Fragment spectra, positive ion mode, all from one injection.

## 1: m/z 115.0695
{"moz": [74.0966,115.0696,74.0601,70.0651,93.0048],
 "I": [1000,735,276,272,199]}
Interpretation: Ion formula probably C4H8N3O+. What was isolated is the M+1 isotope of that ion. Retention time: 30.3 min. CE 53.

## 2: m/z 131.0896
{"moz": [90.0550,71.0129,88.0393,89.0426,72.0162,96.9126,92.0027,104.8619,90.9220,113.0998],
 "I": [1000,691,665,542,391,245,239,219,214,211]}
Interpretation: C6H12NO2+; most likely C6H11NO2 as [M+H]+. No structure assigned. What was isolated is the M+1 isotope of that ion. The spectrum may be mixed. Retention time: 30.3 min. CE 53.

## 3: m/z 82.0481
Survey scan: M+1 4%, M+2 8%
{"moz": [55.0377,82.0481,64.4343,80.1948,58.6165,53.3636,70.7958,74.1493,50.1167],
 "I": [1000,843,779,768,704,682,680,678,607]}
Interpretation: The ion is C4H5N2+. What was isolated is the M+1 isotope of that ion. Retention time: 30.4 min. CE 53.

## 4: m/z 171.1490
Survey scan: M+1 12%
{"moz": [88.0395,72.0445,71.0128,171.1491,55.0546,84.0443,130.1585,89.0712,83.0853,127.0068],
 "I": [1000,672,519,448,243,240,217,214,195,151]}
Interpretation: The ion is C9H19N2O+. A better scan would help confirm this. Retention time: 30.4 min. CE 53.

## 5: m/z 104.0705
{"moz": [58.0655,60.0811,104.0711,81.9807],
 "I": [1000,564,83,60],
 "assignment": ["C3H8N+ (CH2O2 lost)","C3H10N+ (CO2 lost)","C4H10NO2+ precursor",""]}
Interpretation: C4H10NO2+; most likely C4H9NO2 as [M+H]+. No structure assigned. Likely class: Carboxylic acids and derivatives. The spectrum may be mixed. Retention time: 30.4 min. CE 53.
Possible structures for C4H9NO2 [M+H]+ (probability): Dimethylglycine, CN(C)CC(=O)O, p=0.27; N-Ethylglycine, CCNCC(=O)O, p=0.04; 3-amino-1-hydroxybutan-2-one, CC(N)C(=O)CO, p=0.03; other, p=0.66

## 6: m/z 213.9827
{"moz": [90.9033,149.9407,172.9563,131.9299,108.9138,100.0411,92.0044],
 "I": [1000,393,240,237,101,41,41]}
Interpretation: Reads as inorganic or metal-containing ion. Retention time: 30.4 min. CE 53.

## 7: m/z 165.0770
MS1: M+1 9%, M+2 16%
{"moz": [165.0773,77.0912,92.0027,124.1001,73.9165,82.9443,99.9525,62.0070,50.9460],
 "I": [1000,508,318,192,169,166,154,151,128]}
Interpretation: The ion is C7H9N4O+. A better scan would help confirm this. Much of the strong signal is not assigned to this ion. Retention time: 30.4 min. CE 53.

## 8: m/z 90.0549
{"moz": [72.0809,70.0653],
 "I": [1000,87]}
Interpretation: The ion is C3H8NO2+. Much of the strong signal is not assigned to this ion. The spectrum may be mixed. Retention time: 30.4 min. CE 53.

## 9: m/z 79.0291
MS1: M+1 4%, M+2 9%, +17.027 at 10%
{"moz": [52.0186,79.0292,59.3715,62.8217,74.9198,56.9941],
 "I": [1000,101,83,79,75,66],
 "assignment": ["C3H2N+ (HCN lost)","C4H3N2+ precursor","","","",""]}
Interpretation: C4H3N2+; most likely C4H2N2 as [M+H]+. No structure assigned. Retention time: 30.4 min. CE 53.
Possible structures for C4H2N2 [M+H]+ (probability): fumaronitrile, N#CC=CC#N, p=0.13; other, p=0.87

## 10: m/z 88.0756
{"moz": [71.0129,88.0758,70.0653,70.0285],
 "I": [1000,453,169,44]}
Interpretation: The ion is C4H10NO+. A better scan would help confirm this. Much of the strong signal is not assigned to this ion. The spectrum may be mixed. Retention time: 30.4 min. CE 53.

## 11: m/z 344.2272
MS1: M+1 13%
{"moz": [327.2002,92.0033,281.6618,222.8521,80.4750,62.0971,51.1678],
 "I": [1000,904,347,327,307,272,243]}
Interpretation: The ion is C14H34NO8+. A better scan would help confirm this. Much of the strong signal is not assigned to this ion. Retention time: 30.4 min. CE 53.

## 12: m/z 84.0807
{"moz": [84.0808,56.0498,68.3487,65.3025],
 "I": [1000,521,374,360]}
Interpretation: The ion is C5H10N+. A better scan would help confirm this. The spectrum may be mixed. Retention time: 30.5 min. CE 53.

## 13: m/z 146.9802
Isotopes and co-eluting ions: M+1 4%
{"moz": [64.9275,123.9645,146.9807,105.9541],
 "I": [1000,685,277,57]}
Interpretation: Reads as inorganic or metal-containing ion. Retention time: 30.5 min. CE 53.

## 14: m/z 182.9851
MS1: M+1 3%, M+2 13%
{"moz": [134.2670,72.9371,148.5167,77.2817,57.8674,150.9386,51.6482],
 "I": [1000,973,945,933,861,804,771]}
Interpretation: Reads as inorganic or metal-containing ion. A better scan would help confirm this. Retention time: 30.5 min. CE 53.

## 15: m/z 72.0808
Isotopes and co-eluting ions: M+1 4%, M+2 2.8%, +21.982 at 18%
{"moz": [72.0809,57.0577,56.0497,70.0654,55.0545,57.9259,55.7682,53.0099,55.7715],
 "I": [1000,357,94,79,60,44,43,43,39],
 "assignment": ["C4H10N+ precursor","","C3H6N+ (CH4 lost)","","C4H7+ (NH3 lost)","","","",""]}
Interpretation: The ion is C4H10N+. Retention time: 30.5 min. CE 53.

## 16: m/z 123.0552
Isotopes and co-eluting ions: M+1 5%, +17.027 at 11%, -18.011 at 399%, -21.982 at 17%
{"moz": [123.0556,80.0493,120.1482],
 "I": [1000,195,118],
 "assignment": ["C6H7N2O+ precursor","C5H6N+ (HNCO lost)",""]}
Interpretation: [M+H]+ of C6H6N2O, probably Nicotinamide, NC(=O)c1cccnc1. Likely class: Pyridines and derivatives. A better scan would help confirm this. Retention time: 30.5 min. CE 53.
Possible structures for C6H6N2O [M+H]+ (probability): Nicotinamide, NC(=O)c1cccnc1, p=0.86; Isonicotinamide, NC(=O)c1ccncc1, p=0.04; other, p=0.10

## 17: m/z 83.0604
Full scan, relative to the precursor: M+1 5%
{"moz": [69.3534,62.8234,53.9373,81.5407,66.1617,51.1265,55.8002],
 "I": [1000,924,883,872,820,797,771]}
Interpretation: The ion is C4H7N2+. A better scan would help confirm this. Much of the strong signal is not assigned to this ion. Retention time: 30.5 min. CE 53.

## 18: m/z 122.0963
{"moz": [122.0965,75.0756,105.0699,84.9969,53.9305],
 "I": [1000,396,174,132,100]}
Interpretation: The ion is C8H12N+. The spectrum may be mixed. Retention time: 30.5 min. CE 53.

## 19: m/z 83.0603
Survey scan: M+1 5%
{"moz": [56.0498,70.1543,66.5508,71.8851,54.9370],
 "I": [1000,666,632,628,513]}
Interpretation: C4H7N2+; most likely C4H6N2 as [M+H]+. No structure assigned. Much of the strong signal is not assigned to this ion. Retention time: 30.6 min. CE 53.

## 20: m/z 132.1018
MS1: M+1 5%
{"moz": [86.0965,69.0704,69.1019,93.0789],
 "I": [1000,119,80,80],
 "assignment": ["C5H12N+ (CH2O2 lost)","C5H9+ (CH5NO2 lost)","",""]}
Interpretation: C6H14NO2+; most likely C6H13NO2 as [M+H]+. No structure assigned. Likely class: Carboxylic acids and derivatives. Retention time: 30.6 min. CE 53.
Possible structures for C6H13NO2 [M+H]+ (probability): Leucine, CC(C)CC(N)C(=O)O, p=0.32; Isoleucine, CCC(C)C(N)C(=O)O, p=0.07; Norleucine, CCCCC(N)C(=O)O, p=0.06; other, p=0.55

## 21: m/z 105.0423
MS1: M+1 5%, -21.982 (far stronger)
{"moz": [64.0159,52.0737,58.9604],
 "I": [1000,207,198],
 "assignment": ["C2H3NNa+ (C2H3N lost)","",""]}
Interpretation: Ion formula probably C4H6N2Na+. Retention time: 30.6 min. CE 53.

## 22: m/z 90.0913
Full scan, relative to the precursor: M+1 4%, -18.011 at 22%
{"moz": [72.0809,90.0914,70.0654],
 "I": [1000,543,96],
 "assignment": ["C4H10N+ (H2O lost)","C4H12NO+ precursor",""]}
Interpretation: [M+H]+ of C4H11NO, probably Dimethylethanolamine, CN(C)CCO. Likely class: Organonitrogen compounds. Retention time: 30.6 min. CE 53.
Possible structures for C4H11NO [M+H]+ (probability): Dimethylethanolamine, CN(C)CCO, p=0.77; other, p=0.23

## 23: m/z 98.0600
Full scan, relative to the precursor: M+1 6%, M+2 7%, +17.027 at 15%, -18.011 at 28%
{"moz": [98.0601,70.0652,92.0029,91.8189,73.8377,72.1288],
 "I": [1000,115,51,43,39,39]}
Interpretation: The ion is C5H8NO+. A better scan would help confirm this. Retention time: 30.6 min. CE 53.

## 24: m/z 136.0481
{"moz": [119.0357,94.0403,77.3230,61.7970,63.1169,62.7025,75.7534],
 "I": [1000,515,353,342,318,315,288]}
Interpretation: The ion is C4H7N3NaO+. Another ion of the same compound would help confirm this. The spectrum may be mixed. Retention time: 30.6 min. CE 53.

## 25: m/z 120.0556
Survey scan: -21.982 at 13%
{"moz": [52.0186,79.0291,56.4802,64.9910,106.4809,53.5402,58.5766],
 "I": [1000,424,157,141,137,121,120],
 "assignment": ["C3H2N+ (C3H4N2 lost)","C4H3N2+ (C2H3N lost)","","","","",""]}
Interpretation: The ion is C6H6N3+. Retention time: 30.6 min. CE 53.

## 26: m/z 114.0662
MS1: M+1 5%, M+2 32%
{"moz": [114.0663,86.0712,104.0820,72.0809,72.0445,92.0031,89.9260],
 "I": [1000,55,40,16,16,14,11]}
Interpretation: The ion is C4H8N3O+. A better scan would help confirm this. Retention time: 30.6 min. CE 53.

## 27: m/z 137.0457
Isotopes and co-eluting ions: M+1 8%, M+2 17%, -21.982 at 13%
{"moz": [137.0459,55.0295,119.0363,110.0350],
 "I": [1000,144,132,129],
 "assignment": ["C5H5N4O+ precursor","C2H3N2+ (C3H2N2O lost)","C5H3N4+ (H2O lost)","C4H4N3O+ (HCN lost)"]}
Interpretation: Tentatively Allopurinol, Oc1ncnc2n[nH]cc12 or a related isomer (C5H4N4O, [M+H]+). Retention time: 30.6 min. CE 53.
Possible structures for C5H4N4O [M+H]+ (probability): Allopurinol, Oc1ncnc2n[nH]cc12, p=0.47; 8H-purin-2-ol, Oc1ncc2c(n1)=NCN=2, p=0.07; 6H-[1,2,4]triazolo[1,5-c]pyrimidin-5-one, O=c1[nH]ccc2ncnn12, p=0.04; other, p=0.42

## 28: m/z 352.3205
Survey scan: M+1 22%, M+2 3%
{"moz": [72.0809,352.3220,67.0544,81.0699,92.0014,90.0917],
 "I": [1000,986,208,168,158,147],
 "assignment": ["C4H10N+","C22H42NO2+ precursor","C5H7+","C6H9+","","C4H12NO+"]}
Interpretation: Tentatively 2-(dimethylamino)ethyl (9Z,12Z)-octadeca-9,12-dienoate, CCCCCC=CCC=CCCCCCCCC(=O)OCCN(C)C or a related isomer (C22H41NO2, [M+H]+). Likely class: Fatty Acyls. Retention time: 30.6 min. CE 53.
Possible structures for C22H41NO2 [M+H]+ (probability): 2-(dimethylamino)ethyl (9Z,12Z)-octadeca-9,12-dienoate, CCCCCC=CCC=CCCCCCCCC(=O)OCCN(C)C, p=0.26; CCCCCC=CCC=CCCCCCCCC(=O)OC(C)N(C)C (in silico), p=0.07; other, p=0.67

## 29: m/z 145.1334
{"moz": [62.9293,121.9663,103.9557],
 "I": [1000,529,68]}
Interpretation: Ion formula probably C7H17N2O+. Another ion of the same compound would help confirm this. Much of the strong signal is not assigned to this ion. The spectrum may be mixed. Retention time: 30.6 min. CE 53.

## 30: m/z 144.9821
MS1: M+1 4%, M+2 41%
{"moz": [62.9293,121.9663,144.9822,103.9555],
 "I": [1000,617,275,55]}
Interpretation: Reads as inorganic or metal-containing ion. Retention time: 30.7 min. CE 53.

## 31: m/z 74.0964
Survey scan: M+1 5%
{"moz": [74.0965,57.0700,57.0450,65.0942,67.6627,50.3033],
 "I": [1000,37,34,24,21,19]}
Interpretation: The ion is C4H12N+. Retention time: 30.7 min. CE 53.

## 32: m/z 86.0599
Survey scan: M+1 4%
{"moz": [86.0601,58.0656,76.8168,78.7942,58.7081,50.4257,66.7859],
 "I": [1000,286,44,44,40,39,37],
 "assignment": ["C4H8NO+ precursor","C3H8N+ (CO lost)","","","","",""]}
Interpretation: The ion is C4H8NO+. A better scan would help confirm this. Retention time: 30.7 min. CE 53.
Possible structures for C4H7NO [M+H]+ (probability): 1,3-dimethylaziridin-2-one, CC1C(=O)N1C, p=0.19; 3-ethylaziridin-2-one, CCC1NC1=O, p=0.04; 3,3-dimethylaziridin-2-one, CC1(C)NC1=O, p=0.03; other, p=0.74

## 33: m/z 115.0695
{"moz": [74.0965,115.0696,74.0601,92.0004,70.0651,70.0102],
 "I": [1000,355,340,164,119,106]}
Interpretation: Ion formula probably C4H8N3O+. What was isolated is the M+1 isotope of that ion. Retention time: 30.7 min. CE 53.

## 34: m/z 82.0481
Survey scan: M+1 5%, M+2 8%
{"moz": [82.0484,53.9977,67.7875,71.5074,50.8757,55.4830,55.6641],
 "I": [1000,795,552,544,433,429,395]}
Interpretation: The ion is C4H5N2+. What was isolated is the M+1 isotope of that ion. Retention time: 30.7 min. CE 53.

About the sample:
MS platform: Thermo Q Exactive Orbitrap
Run type: pooled QC
Run details: material: Duodenum; sample source: Quality Control; chromatography: HILIC; Merck SeQuant ZIC-HILIC (150 x 2.1 mm, 5 µm); treatment group: Quality Control
Dataset: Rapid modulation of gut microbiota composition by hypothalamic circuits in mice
